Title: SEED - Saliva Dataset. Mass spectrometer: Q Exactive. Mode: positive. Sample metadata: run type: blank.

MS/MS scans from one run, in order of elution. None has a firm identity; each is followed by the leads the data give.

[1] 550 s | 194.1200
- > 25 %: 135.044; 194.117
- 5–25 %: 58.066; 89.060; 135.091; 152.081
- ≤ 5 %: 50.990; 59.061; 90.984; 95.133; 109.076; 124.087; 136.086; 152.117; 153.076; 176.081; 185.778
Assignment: Likely formula C11H15NO2 ([M+H]+, ion C11H16NO2+).
Peaks:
194.117 C11H16NO2+ (precursor)
135.044 C8H7O2+ (C3H9N lost)
58.066 C3H8N+

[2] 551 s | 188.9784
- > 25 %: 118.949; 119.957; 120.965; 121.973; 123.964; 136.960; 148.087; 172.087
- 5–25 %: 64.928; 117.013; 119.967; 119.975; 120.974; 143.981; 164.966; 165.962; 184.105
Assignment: Likely inorganic or metal-containing ion.

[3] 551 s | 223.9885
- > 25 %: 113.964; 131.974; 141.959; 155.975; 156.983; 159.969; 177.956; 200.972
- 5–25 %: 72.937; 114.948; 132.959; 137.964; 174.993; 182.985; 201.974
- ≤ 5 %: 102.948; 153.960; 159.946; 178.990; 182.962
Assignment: Likely inorganic or metal-containing ion.

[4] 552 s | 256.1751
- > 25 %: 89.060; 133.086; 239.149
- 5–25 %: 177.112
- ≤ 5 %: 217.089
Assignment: Likely pentaethylene glycol, OCCOCCOCCOCCOCCO or a close isomer (C10H22O6, [M+NH4]+).
Peaks:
239.149 C10H23O6+ (NH3 lost)
177.112 C8H17O4+ (C2H9NO2 lost)
133.086 C6H13O3+
89.060 C4H9O2+
Ranked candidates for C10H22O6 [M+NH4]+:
pentaethylene glycol, OCCOCCOCCOCCOCCO 46%
not listed 54%

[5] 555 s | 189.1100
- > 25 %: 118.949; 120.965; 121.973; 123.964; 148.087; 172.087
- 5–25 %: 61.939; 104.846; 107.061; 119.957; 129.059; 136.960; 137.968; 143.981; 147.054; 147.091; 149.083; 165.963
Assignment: No confident formula. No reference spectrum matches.

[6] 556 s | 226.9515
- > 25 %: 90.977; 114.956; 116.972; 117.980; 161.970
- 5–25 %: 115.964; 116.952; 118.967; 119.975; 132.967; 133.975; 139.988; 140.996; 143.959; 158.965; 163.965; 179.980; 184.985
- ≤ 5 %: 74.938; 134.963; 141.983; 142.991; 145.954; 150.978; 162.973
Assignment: Likely inorganic or metal-containing ion.

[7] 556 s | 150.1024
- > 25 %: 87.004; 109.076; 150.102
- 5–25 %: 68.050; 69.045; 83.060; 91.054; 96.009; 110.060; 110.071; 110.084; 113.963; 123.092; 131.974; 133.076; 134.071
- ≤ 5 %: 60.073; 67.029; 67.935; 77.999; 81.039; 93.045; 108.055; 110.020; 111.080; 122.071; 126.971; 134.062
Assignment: The ion is C8H12N3+.
Peaks:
150.102 C8H12N3+ (precursor)
134.071 C7H8N3+ (CH4 lost)
133.076 C8H9N2+ (NH3 lost)
123.092 C7H11N2+ (HCN lost)
110.071 C5H8N3+ (C3H4 lost)
109.076 C6H9N2+ (C2H3N lost)
108.055 C5H6N3+ (C3H6 lost)
93.045 C5H5N2+ (C3H7N lost)
91.054 C7H7+ (CH5N3 lost)
83.060 C4H7N2+ (C4H5N lost)
69.045 C3H5N2+ (C5H7N lost)
68.050 C4H6N+ (C4H6N2 lost)

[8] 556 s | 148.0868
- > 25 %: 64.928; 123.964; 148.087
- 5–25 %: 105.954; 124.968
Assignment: The ion is C8H10N3+. A better scan would help confirm this. Some main peaks are unassigned, so the spectrum may be mixed.

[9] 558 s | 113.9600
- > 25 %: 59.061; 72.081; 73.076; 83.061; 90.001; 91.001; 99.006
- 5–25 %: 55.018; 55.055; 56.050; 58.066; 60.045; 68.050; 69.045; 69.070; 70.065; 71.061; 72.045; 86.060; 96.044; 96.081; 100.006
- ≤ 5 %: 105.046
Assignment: No confident formula. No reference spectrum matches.

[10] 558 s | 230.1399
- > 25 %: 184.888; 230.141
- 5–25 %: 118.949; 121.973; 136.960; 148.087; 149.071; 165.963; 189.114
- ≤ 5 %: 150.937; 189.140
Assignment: Best ion formula, uncertain: C12H16N5+. Another ion of the same compound would help confirm this.

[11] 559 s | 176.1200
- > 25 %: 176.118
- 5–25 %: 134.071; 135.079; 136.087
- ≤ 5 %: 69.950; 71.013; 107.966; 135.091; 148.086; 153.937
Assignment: Best ion formula, uncertain: C10H14N3+.
Peaks:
176.118 C10H14N3+ (precursor)
148.086 C8H10N3+ (C2H4 lost)
136.087 C7H10N3+ (C3H4 lost)
135.091 C8H11N2+ (C2H3N lost)
135.079 C7H9N3+•
134.071 C7H8N3+ (C3H6 lost)

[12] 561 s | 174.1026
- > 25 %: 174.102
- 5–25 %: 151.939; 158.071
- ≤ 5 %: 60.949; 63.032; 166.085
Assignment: Best ion formula, uncertain: C10H12N3+. A better scan would help confirm this.

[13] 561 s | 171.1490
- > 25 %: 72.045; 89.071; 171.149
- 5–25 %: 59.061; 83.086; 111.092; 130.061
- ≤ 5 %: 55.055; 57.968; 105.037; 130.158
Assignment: Likely formula C9H18N2O ([M+H]+, ion C9H19N2O+).
Peaks:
171.149 C9H19N2O+ (precursor)
111.092 C6H11N2+ (C3H8O lost)
89.071 C3H9N2O+ (C6H10 lost)
83.086 C6H11+ (C3H8N2O lost)
72.045 C3H6NO+ (C6H13N lost)
59.061 C2H7N2+
Ranked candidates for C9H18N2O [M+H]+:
3-Cyclohexyl-1,1-dimethylurea, CN(C)C(=O)NC1CCCCC1 23%
not listed 77%

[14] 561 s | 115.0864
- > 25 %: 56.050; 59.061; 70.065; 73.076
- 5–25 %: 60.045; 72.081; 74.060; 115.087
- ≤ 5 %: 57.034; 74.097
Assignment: Likely formula C5H10N2O ([M+H]+, ion C5H11N2O+).
Peaks:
115.087 C5H11N2O+ (precursor)
74.060 C3H8NO+ (C2H3N lost)
73.076 C3H9N2+ (C2H2O lost)
72.081 C4H10N+ (HNCO lost)
70.065 C4H8N+ (CH3NO lost)
60.045 C2H6NO+ (C3H5N lost)
59.061 C2H7N2+ (C3H4O lost)
56.050 C3H6N+ (C2H5NO lost)
Ranked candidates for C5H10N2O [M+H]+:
N-(1-aminopropylidene)acetamide, CCC(N)=NC(C)=O 8%
N-ethanimidoyl-N-methylacetamide, CC(=N)N(C)C(C)=O 5%
not listed 87%

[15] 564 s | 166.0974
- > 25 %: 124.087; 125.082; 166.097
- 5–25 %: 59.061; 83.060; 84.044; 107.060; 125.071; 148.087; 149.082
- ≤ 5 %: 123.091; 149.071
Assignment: Likely formula C8H11N3O ([M+H]+, ion C8H12N3O+).
Peaks:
166.097 C8H12N3O+ (precursor)
149.071 C8H9N2O+ (NH3 lost)
148.087 C8H10N3+ (H2O lost)
125.071 C6H9N2O+ (C2H3N lost)
124.087 C6H10N3+ (C2H2O lost)
107.060 C6H7N2+ (C2H5NO lost)
84.044 C4H6NO+ (C4H6N2 lost)
83.060 C4H7N2+ (C4H5NO lost)
59.061 C2H7N2+
Ranked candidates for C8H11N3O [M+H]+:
N-(2,5-dimethylpyrimidin-4-yl)acetamide, CC(=O)Nc1nc(C)ncc1C (in silico) 9%
CC(=O)Nc1cnc(C)nc1C (in silico) 4%
CC(=O)Nc1nc(C)cnc1C (in silico) 4%
not listed 83%

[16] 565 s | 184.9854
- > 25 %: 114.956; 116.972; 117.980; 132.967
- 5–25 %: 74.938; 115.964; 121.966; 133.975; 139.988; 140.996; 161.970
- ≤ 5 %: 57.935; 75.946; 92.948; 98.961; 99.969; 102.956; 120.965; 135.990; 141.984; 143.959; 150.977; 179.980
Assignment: Likely inorganic or metal-containing ion.
